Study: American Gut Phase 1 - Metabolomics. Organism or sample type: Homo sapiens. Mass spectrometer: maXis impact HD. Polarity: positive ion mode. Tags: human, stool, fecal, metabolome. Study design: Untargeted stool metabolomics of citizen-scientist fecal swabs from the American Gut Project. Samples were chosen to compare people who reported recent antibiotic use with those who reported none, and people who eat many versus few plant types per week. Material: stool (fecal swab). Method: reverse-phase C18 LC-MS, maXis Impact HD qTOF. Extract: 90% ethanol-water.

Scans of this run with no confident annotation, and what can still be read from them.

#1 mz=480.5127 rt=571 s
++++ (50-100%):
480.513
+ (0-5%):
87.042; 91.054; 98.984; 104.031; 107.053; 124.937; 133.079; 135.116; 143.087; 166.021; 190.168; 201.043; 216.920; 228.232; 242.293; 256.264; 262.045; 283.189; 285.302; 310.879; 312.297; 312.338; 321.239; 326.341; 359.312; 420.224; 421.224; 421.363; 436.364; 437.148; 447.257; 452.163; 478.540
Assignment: Tentative composition C32H66NO+.

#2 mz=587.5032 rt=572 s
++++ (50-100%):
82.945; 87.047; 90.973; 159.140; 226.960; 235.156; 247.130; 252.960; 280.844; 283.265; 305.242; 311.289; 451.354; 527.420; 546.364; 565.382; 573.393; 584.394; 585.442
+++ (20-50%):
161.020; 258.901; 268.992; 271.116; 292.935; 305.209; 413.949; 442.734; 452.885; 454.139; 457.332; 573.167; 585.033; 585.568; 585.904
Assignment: Ion formula C36H68NaO4+; adduct and structure open. Another ion of the same compound would help confirm this.

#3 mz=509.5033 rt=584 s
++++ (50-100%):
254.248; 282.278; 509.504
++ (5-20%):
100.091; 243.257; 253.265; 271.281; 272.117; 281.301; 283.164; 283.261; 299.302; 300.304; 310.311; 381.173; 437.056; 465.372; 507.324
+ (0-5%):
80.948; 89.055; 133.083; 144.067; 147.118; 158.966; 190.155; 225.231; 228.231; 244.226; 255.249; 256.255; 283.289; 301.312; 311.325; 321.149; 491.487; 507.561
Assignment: Tentative composition C32H65N2O2+. Class: Fatty Acyls. Confidence 0.60.
Peaks:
228.231 C14H30NO+
253.265 C16H33N2+
254.248 C16H32NO+
282.278 C18H36NO+
310.311 C20H40NO+
509.504 precursor

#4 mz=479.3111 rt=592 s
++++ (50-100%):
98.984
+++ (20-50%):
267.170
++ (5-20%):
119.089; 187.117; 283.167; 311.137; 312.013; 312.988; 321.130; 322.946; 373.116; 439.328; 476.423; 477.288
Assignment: Tentative composition C24H48O7P+. A better scan would help confirm this. Confidence 0.68.
Peaks:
98.984 H4O4P+
267.170 C12H28O4P+
283.167 C12H28O5P+

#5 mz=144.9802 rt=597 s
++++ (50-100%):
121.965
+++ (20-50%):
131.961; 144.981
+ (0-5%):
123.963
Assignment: Likely inorganic or metal-containing ion. Confidence 0.80.

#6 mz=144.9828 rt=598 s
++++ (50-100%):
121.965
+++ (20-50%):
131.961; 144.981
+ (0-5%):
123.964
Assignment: Likely inorganic or metal-containing ion. Confidence 0.80.

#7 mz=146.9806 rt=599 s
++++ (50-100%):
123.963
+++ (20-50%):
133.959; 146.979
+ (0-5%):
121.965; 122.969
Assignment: Likely inorganic or metal-containing ion. Confidence 0.80.

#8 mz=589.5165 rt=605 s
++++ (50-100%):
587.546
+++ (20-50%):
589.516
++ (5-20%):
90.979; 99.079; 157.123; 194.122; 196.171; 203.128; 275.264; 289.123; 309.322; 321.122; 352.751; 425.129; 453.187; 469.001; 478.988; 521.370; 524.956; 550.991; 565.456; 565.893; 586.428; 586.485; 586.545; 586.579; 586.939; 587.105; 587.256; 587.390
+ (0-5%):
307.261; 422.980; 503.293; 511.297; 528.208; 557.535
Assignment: Tentative composition C36H70NaO4+. Another ion of the same compound would help confirm this.

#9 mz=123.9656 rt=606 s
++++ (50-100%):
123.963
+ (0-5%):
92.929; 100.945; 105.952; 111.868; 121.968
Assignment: Likely inorganic or metal-containing ion. Confidence 0.65.

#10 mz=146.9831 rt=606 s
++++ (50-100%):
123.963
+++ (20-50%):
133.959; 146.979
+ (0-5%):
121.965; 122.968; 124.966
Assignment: Likely inorganic or metal-containing ion. Confidence 0.80.

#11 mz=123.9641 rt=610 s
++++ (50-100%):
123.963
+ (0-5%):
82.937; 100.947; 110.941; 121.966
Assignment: Likely inorganic or metal-containing ion. A better scan would help confirm this. Confidence 0.69.

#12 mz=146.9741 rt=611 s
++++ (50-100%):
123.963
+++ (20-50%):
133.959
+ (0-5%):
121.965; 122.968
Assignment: Likely inorganic or metal-containing ion. Confidence 0.80.

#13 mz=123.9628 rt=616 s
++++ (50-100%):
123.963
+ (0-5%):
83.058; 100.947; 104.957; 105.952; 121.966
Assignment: Likely inorganic or metal-containing ion. Confidence 0.65.

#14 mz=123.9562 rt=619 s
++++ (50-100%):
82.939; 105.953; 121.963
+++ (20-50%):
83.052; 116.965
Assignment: Likely inorganic or metal-containing ion. Confidence 0.65.

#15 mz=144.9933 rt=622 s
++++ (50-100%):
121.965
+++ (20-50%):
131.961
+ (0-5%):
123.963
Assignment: Likely inorganic or metal-containing ion. Confidence 0.80.

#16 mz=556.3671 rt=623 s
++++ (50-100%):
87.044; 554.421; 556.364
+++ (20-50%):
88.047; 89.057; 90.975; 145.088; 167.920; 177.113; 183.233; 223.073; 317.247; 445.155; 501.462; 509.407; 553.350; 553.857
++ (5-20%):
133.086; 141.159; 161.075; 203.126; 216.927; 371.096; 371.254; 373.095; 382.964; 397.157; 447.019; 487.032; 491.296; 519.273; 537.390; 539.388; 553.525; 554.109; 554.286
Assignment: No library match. Formula: undetermined. By mass alone: 133.086 C6H13O3+, 87.044 C4H7O2+. Possible markers: 133.086 (polyethylene glycol unit).
